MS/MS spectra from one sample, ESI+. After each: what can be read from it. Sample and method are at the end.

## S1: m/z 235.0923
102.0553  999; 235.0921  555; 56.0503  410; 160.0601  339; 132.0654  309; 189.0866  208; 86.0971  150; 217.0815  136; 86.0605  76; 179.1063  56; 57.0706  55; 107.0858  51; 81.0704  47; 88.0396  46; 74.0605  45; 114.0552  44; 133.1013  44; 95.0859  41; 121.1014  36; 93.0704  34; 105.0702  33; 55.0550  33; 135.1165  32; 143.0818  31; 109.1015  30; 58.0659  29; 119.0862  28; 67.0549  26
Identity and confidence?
Tentatively Ethylenediaminetriacetic acid, O=C(O)CNCCN(CC(=O)O)CC(=O)O (C8H14N2O6, [M+H]+). Class: Carboxylic acids and derivatives. It comes off at 374 s.
Peak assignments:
  235.0921 precursor
  189.0866 C7H13N2O4+ (loss of CH2O2)
  160.0601 C6H10NO4+ (loss of C2H5NO2)
  132.0654 C5H10NO3+ (loss of C3H5NO3)
  114.0552 C5H8NO2+ (loss of C3H7NO4)
  102.0553 C4H8NO2+ (loss of C4H7NO4)
  95.0859 C7H11+ (loss of CH4N2O6)
  88.0396 C3H6NO2+ (loss of C5H9NO4)
  86.0971 C5H12N+ (loss of C3H3NO6)
  86.0605 C4H8NO+ (loss of C4H7NO5)
  81.0704 C6H9+ (loss of C2H6N2O6)
  74.0605 C3H8NO+ (loss of C5H7NO5)
  57.0706 C4H9+ (loss of C4H6N2O6)
  56.0503 C3H6N+ (loss of C5H9NO6)
Candidates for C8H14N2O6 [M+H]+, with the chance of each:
  Ethylenediaminetriacetic acid, O=C(O)CNCCN(CC(=O)O)CC(=O)O 0.69
  not listed 0.31

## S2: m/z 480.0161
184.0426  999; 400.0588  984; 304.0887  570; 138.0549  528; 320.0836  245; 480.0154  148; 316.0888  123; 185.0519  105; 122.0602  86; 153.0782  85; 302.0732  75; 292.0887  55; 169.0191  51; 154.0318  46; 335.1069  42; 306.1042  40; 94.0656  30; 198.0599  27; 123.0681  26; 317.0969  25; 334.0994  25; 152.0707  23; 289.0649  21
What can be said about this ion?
Low-mass fragments fit 138.0549 C7H8NO2+, 122.0602 C7H8NO+. Formula: undetermined. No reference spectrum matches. It comes off at 375 s.

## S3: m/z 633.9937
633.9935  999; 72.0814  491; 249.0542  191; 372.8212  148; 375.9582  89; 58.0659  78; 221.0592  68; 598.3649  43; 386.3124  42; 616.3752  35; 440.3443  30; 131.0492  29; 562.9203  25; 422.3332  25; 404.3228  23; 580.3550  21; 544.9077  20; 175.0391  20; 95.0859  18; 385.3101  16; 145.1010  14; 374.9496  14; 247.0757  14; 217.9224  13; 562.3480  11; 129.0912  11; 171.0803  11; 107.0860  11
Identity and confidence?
Low-mass fragments fit 131.0492 C9H7O+, 72.0814 C4H10N+. Formula: undetermined. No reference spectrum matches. It comes off at 375 s.

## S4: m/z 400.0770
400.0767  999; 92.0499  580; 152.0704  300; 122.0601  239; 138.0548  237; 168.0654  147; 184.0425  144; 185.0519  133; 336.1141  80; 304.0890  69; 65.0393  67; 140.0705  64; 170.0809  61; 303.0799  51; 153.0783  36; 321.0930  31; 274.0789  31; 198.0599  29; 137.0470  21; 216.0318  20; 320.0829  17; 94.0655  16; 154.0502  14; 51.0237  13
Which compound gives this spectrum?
Likely COc1ccnc(CS(=O)(=O)c2nc3ccc(OC(F)F)cc3[nH]2)c1OC (C16H15F2N3O5S, [M+H]+). Class: Benzimidazoles. It comes off at 375 s.
Peak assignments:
  400.0767 precursor
  304.0890 C15H16N2O3S+•
  274.0789 C14H10F2N3O+ (loss of C2H6O4S)
  152.0704 C8H10NO2+ (*Cc1nccc(OC)c1OC)
  140.0705 C7H10NO2+ (*c1nccc(OC)c1OC)
  138.0548 C7H8NO2+ (*c1nccc(OC)c1OC)
  122.0601 C7H8NO+
Candidates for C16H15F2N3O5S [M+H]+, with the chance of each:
  COc1ccnc(CS(=O)(=O)c2nc3ccc(OC(F)F)cc3[nH]2)c1OC 0.81
  not listed 0.19

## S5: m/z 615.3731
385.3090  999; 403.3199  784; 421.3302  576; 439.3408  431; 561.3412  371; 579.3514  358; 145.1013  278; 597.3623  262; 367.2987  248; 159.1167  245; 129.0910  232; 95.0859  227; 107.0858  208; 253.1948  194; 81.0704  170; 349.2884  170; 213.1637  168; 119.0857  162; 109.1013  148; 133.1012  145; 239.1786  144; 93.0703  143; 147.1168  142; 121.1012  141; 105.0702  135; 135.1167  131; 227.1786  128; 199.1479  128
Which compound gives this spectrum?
The ion is C32H55O11+. It comes off at 375 s.

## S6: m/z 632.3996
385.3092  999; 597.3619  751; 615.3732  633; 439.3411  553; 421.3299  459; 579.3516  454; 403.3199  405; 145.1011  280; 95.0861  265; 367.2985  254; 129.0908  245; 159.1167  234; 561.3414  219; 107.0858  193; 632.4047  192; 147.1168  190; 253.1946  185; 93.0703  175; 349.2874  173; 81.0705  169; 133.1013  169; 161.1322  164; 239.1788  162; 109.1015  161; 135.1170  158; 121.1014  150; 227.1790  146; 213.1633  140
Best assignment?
Ion C32H58NO11+, likely [M+NH4]+ of C32H54O11; structure open. It comes off at 376 s.

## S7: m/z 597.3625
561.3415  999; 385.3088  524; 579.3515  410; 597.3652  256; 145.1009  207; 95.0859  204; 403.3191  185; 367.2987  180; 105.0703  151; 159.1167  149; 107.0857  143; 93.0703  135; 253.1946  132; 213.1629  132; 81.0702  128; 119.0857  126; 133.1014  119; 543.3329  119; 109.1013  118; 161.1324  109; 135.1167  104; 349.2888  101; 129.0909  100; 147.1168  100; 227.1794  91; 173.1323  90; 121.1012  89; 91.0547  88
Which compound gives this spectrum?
The ion is C32H53O10+. It comes off at 376 s.

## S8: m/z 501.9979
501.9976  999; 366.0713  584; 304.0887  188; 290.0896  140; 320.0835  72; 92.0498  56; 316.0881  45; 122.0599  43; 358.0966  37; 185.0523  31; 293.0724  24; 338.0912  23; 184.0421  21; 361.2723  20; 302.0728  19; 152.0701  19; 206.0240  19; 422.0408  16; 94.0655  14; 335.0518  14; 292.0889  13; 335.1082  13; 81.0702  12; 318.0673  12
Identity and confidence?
Low-mass fragments fit 122.0599 C7H8NO+, 92.0498 C6H6N+. Formula: undetermined. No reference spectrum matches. It comes off at 376 s.

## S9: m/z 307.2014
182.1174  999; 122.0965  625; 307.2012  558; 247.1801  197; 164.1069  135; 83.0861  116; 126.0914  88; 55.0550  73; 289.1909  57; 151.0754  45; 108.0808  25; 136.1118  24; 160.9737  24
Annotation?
Best ion formula, uncertain: C17H27N2O3+. It comes off at 377 s.
Peak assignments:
  307.2012 precursor
  182.1174 C10H16NO2+ (loss of C7H11NO)
  164.1069 C10H14NO+ (loss of C7H13NO2)
  151.0754 C9H11O2+ (loss of C8H16N2O)
  126.0914 C7H12NO+ (loss of C10H15NO2)
  122.0965 C8H12N+ (loss of C9H15NO3)
  83.0861 C6H11+
  55.0550 C4H7+

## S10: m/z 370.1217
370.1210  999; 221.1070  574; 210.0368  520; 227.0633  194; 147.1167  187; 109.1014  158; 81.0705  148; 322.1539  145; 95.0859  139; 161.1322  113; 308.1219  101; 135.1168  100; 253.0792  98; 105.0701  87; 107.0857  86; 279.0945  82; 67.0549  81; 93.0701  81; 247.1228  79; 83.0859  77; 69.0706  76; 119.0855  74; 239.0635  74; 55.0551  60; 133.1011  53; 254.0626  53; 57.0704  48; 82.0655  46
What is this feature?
Ion C19H20N3O3S+, likely [M+H]+ of C19H19N3O3S; structure open. This scan alone may not settle the call. It comes off at 379 s.
Peak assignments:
  370.1210 precursor
  308.1219 C18H18N3S+ (loss of CH2O3)
  253.0792 C15H13N2S+ (loss of C4H7NO3)
  247.1228 C17H15N2+ (loss of C2H5NO3S)
  239.0635 C14H11N2S+ (loss of C5H9NO3)
  147.1167 C11H15+
  135.1168 C10H15+
  133.1011 C10H13+
  119.0855 C9H11+
  109.1014 C8H13+
  107.0857 C8H11+
  105.0701 C8H9+
  95.0859 C7H11+
  93.0701 C7H9+
  83.0859 C6H11+
  82.0655 C5H8N+
  81.0705 C6H9+
  69.0706 C5H9+
  67.0549 C5H7+
  57.0704 C4H9+
  55.0551 C4H7+
Candidates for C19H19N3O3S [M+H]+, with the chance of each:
  O=C(O)C[N+]1([O-])CCN(C2=Nc3ccccc3Sc3ccccc32)CC1 (in silico) 0.15
  not listed 0.85

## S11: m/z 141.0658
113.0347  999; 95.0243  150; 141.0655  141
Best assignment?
Tentatively ethyl 1H-imidazole-5-carboxylate, CCOC(=O)c1cnc[nH]1 (C6H8N2O2, [M+H]+). It comes off at 379 s.
Peak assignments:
  141.0655 precursor
  113.0347 C4H5N2O2+ (loss of C2H4)
  95.0243 C4H3N2O+ (loss of C2H6O)
Candidates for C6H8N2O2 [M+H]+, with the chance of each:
  ethyl 1H-imidazole-5-carboxylate, CCOC(=O)c1cnc[nH]1 0.57
  not listed 0.43

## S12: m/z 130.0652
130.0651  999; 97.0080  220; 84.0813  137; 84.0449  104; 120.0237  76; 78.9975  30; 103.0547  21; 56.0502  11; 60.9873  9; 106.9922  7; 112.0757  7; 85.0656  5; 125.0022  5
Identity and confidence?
The ion is C9H8N+. It comes off at 379 s.

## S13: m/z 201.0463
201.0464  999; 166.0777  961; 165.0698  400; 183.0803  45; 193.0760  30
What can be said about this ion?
Tentatively 4-Chlorobenzhydrol, OC(c1ccccc1)c1ccc(Cl)cc1 (C13H11ClO, [M+H-H2O]+). Class: Benzene and substituted derivatives. It comes off at 379 s.
Peak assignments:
  201.0464 precursor
  166.0777 C13H10+•
  165.0698 C13H9+ (loss of HCl)
Candidates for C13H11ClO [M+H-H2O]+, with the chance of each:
  4-Chlorobenzhydrol, OC(c1ccccc1)c1ccc(Cl)cc1 0.56
  not listed 0.44

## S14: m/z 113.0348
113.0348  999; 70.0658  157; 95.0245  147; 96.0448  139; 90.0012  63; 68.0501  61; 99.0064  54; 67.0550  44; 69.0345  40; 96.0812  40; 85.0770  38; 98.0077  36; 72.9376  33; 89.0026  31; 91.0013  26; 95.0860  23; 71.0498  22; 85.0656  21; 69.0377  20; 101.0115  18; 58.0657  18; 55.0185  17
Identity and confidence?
Best ion formula, uncertain: C4H5N2O2+. It comes off at 380 s.

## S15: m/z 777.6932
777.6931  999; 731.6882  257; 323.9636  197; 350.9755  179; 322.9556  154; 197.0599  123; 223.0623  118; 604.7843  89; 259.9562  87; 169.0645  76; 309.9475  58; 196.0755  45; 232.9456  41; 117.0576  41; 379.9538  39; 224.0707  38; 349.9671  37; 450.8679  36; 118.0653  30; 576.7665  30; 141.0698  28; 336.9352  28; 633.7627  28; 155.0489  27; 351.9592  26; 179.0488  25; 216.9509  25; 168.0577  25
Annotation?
The ion is C47H94NaO6+. It comes off at 382 s.

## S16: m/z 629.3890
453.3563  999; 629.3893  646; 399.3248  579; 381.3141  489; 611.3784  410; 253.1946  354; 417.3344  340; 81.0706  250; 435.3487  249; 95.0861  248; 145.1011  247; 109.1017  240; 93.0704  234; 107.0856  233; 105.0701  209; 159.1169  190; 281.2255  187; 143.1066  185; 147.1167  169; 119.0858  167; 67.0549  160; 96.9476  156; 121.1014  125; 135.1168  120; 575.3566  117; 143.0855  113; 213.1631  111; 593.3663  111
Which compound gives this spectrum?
Ion C33H57O11+, likely [M+H]+ of C33H56O11; structure open. It comes off at 383 s.

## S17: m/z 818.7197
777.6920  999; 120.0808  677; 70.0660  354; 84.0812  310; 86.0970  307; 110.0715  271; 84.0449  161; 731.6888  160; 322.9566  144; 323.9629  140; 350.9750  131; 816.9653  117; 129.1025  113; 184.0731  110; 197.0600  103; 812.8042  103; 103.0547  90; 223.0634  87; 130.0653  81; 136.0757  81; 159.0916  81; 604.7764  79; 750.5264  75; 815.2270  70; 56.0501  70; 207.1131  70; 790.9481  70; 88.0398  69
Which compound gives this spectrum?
The ion is C49H97NNaO6+. Another ion of the same compound would help confirm this. It comes off at 383 s.
Peak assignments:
  731.6888 C46H92NaO4+ (loss of C3H5NO2)
  136.0757 C8H10NO+
  130.0653 C9H8N+
  120.0808 C8H10N+
  103.0547 C8H7+
  88.0398 C3H6NO2+
  86.0970 C5H12N+
  84.0812 C5H10N+
  84.0449 C4H6NO+
  70.0660 C4H8N+
  56.0501 C3H6N+

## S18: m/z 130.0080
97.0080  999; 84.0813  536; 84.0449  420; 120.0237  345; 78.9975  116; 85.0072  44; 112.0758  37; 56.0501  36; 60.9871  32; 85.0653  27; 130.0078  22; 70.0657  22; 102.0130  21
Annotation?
Likely aluminium adduct ion: AlC3H5NO3+. It comes off at 384 s.

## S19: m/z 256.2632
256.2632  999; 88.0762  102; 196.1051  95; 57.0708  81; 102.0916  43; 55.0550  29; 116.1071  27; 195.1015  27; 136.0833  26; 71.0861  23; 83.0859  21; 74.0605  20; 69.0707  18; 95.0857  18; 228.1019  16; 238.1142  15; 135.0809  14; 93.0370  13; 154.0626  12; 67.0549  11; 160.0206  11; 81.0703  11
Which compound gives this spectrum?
[M+H]+ of C16H33NO; a weak lead is Palmitamide, CCCCCCCCCCCCCCCC(N)=O or something close to it. It comes off at 385 s.
Peak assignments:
  256.2632 precursor
  116.1071 C6H14NO+ (loss of C10H20)
  102.0916 C5H12NO+ (loss of C11H22)
  95.0857 C7H11+ (loss of C9H23NO)
  88.0762 C4H10NO+ (loss of C12H24)
  83.0859 C6H11+ (loss of C10H23NO)
  81.0703 C6H9+ (loss of C10H25NO)
  74.0605 C3H8NO+ (loss of C13H26)
  71.0861 C5H11+ (loss of C11H23NO)
  69.0707 C5H9+ (loss of C11H25NO)
  67.0549 C5H7+ (loss of C11H27NO)
  57.0708 C4H9+ (loss of C12H25NO)
  55.0550 C4H7+
Candidates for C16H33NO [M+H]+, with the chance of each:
  Palmitamide, CCCCCCCCCCCCCCCC(N)=O 0.23
  not listed 0.77

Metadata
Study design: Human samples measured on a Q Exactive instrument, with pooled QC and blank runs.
Method: Q Exactive
Run type: pooled QC
Data set: data grenoble-08-06-2020-blabla
